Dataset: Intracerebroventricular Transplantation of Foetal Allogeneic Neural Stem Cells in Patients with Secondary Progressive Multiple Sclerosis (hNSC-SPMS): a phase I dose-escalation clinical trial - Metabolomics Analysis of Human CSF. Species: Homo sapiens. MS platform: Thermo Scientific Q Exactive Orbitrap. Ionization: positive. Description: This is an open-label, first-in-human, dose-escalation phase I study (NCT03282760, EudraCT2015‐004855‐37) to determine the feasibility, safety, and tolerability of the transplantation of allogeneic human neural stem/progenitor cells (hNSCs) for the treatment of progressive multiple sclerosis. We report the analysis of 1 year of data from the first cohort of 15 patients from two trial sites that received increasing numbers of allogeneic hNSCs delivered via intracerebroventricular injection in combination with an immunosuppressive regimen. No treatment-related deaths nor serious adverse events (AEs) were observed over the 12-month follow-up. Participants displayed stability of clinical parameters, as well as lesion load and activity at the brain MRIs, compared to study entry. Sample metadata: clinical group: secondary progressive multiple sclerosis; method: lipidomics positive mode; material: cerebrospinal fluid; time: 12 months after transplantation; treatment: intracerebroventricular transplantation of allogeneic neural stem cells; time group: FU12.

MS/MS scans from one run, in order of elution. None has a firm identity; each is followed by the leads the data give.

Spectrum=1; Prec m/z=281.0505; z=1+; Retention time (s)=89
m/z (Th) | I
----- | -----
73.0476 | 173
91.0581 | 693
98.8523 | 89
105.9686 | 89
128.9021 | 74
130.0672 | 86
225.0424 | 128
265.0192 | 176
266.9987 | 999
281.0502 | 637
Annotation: Reads as siloxane background ion. Estimated probability 0.95.

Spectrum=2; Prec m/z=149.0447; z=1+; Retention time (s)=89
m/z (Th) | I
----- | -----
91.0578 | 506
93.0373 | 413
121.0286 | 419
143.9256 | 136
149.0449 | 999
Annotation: Composition C5H9O5+; not identified further. This ion alone may not settle the call.

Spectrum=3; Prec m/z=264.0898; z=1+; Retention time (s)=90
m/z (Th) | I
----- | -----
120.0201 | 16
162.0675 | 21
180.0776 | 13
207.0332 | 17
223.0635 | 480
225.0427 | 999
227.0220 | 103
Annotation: Reads as siloxane background ion. Estimated probability 0.95.

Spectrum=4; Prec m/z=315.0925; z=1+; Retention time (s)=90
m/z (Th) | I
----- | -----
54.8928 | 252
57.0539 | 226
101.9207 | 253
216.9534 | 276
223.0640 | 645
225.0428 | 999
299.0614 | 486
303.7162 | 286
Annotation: Reads as siloxane background ion. Estimated probability 0.95.

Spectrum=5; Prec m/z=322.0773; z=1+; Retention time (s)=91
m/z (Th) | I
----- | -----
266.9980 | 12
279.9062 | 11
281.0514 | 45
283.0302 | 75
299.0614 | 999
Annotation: Reads as siloxane background ion. Estimated probability 0.95.

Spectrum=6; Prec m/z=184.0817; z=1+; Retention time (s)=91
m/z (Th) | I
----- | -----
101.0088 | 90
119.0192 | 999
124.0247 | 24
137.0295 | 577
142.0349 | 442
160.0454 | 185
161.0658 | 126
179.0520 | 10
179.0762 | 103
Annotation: Probably not a sample metabolite as such: magnesium adduct ion, MgC7H14NO3+. Estimated probability 0.67.

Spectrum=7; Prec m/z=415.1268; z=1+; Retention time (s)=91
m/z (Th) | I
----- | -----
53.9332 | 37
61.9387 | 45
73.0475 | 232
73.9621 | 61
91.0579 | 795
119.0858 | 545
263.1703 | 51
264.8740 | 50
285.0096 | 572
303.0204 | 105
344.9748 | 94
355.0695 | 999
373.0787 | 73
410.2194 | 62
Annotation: Reads as siloxane background ion. Estimated probability 0.95.

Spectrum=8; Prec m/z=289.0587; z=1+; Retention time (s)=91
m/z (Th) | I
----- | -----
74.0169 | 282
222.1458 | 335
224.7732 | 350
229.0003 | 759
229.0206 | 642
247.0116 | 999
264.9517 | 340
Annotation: Ion formula probably C11H14ClN2O5+. A better scan would help confirm this. Much of the strong signal is not assigned to this ion.

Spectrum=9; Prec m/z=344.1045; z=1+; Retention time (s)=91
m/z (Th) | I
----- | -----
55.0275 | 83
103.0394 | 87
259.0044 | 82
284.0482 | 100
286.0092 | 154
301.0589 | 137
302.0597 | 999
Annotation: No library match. Candidate ion formulas, none certain: C18H19NO4P+ (score 0.79, explains 64%). Under C18H19NO4P+: peaks explained: 302.0597 C15H13NO4P+, 284.0482 C15H11NO3P+.

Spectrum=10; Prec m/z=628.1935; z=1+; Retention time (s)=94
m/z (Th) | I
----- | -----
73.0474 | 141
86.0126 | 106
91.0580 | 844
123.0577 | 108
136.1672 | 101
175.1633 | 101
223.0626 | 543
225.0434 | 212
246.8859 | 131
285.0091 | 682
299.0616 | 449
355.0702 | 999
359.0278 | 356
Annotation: Reads as siloxane background ion. Estimated probability 0.95.

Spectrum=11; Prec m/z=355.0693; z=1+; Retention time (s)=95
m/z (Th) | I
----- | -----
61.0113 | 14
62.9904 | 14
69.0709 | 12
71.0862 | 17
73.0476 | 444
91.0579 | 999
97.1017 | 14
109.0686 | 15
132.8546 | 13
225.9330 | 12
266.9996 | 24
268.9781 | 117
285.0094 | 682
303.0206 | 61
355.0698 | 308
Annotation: Reads as siloxane background ion. Estimated probability 0.95.

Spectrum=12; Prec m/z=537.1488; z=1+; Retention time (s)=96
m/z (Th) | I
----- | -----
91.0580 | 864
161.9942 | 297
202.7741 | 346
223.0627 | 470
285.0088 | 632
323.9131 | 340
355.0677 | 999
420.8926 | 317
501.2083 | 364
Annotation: Reads as siloxane background ion. Estimated probability 0.95.

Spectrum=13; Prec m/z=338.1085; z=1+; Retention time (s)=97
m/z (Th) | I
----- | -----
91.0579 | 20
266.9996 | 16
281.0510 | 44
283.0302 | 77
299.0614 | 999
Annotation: Reads as siloxane background ion. Estimated probability 0.95.

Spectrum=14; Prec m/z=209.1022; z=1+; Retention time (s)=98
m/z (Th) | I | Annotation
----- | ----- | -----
135.0804 | 13 | 
149.0448 | 134 | C5H9O5+ loss of C3H8O
167.0554 | 999 | C5H11O6+ loss of C3H6
169.0346 | 41 | 
209.1022 | 98 | C8H17O6+ (precursor)
Annotation: Ion formula probably C8H17O6+. Estimated probability 0.56.
Chance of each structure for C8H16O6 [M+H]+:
19% propan-2-yl (2S,3R,4R)-2,3,4,5-tetrahydroxypentanoate, CC(C)OC(=O)C(O)C(O)C(O)CO
81% not listed

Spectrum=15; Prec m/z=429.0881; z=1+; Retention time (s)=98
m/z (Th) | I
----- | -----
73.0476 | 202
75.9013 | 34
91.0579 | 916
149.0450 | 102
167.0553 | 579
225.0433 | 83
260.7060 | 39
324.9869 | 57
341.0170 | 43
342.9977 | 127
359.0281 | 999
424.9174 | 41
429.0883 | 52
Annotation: Reads as siloxane background ion. Estimated probability 0.95.

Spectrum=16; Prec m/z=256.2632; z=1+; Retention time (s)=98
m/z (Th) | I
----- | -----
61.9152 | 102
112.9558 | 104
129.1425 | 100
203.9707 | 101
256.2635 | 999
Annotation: Ion formula probably C16H34NO+.

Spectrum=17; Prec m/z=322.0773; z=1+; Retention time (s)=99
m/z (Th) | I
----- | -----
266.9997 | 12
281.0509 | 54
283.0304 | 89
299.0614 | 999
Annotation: Reads as siloxane background ion. Estimated probability 0.95.

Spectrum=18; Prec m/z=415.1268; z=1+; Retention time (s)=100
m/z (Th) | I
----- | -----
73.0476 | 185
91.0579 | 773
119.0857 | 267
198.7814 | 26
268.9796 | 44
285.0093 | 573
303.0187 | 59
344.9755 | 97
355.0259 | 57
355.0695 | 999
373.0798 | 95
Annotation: Reads as siloxane background ion. Estimated probability 0.95.

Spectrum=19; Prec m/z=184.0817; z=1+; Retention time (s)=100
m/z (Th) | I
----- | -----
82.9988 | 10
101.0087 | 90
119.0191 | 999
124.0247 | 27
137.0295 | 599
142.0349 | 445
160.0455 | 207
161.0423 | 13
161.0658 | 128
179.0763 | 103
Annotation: Probably not a sample metabolite as such: magnesium adduct ion, MgC7H14NO3+. Estimated probability 0.67.

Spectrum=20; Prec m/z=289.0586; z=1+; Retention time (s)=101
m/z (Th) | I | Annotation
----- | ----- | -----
76.9131 | 241 | 
81.9240 | 257 | 
85.0194 | 276 | 
229.0006 | 999 | C8H6ClN2O4+ loss of C3H8O
229.0208 | 484 | 
247.0116 | 925 | C8H8ClN2O5+ loss of C3H6
263.8869 | 306 | 
Annotation: Ion formula probably C11H14ClN2O5+. A better scan would help confirm this. Estimated probability 0.79.

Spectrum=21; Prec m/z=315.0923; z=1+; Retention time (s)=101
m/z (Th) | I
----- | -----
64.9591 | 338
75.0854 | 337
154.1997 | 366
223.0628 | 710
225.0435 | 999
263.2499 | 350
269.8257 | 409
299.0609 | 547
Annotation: Reads as siloxane background ion. A better scan would help confirm this. Estimated probability 0.93.

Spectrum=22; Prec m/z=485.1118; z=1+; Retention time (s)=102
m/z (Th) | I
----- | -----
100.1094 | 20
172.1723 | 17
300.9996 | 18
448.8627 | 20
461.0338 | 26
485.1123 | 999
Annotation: Ion formula probably C23H21F3N2NaO3S+. This ion alone may not settle the call.

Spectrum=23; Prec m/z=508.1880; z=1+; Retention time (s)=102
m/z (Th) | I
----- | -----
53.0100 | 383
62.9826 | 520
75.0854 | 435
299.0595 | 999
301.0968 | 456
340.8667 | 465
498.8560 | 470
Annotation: Reads as siloxane background ion. A better scan would help confirm this. Estimated probability 0.93.

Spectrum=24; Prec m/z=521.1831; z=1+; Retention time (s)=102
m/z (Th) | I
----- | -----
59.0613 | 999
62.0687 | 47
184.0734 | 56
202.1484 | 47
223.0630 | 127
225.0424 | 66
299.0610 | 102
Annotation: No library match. Candidate ion formulas, none certain: C27H29ClF3N2O3+ (score 0.41, explains 92%).

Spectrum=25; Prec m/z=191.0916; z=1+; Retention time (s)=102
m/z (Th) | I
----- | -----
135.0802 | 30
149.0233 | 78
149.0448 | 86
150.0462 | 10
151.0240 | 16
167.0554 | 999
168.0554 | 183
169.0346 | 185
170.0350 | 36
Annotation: Reads as siloxane background ion. Estimated probability 0.95.
